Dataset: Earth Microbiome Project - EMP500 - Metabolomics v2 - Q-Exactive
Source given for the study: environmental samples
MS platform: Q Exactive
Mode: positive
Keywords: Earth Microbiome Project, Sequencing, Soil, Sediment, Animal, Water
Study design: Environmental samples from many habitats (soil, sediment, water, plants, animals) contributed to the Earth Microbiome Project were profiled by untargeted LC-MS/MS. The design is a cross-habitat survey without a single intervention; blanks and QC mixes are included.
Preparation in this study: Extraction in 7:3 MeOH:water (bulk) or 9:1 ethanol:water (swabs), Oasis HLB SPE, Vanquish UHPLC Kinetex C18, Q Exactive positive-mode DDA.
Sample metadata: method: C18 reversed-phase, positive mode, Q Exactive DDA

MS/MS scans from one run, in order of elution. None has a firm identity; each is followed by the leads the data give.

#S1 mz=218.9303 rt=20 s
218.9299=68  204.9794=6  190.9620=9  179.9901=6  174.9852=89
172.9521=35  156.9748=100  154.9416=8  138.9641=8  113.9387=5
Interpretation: Likely inorganic or metal-containing ion.

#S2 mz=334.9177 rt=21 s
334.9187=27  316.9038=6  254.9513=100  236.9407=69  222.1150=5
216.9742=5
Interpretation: Likely inorganic or metal-containing ion.

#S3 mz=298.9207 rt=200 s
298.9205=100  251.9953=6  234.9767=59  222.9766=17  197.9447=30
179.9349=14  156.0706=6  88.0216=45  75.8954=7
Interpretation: Likely inorganic or metal-containing ion.

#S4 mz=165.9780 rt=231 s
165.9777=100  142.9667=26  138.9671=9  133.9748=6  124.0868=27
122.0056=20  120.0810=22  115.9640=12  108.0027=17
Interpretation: Neutral losses: HCN to 138.9671.

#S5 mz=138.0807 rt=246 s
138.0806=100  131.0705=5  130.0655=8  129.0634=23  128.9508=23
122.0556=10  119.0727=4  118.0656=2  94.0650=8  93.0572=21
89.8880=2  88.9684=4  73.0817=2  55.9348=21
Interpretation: Not annotated.

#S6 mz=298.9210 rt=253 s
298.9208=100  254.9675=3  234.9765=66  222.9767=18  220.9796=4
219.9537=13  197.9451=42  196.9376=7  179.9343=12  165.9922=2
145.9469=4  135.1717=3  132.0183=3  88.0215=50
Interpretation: Likely inorganic or metal-containing ion.

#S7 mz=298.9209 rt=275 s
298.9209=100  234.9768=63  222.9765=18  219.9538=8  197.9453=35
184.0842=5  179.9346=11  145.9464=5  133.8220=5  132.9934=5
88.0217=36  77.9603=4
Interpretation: Likely inorganic or metal-containing ion.

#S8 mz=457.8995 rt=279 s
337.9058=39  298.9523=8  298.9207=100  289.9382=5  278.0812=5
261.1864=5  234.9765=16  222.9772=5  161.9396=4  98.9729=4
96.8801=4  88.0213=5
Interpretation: Likely inorganic or metal-containing ion.
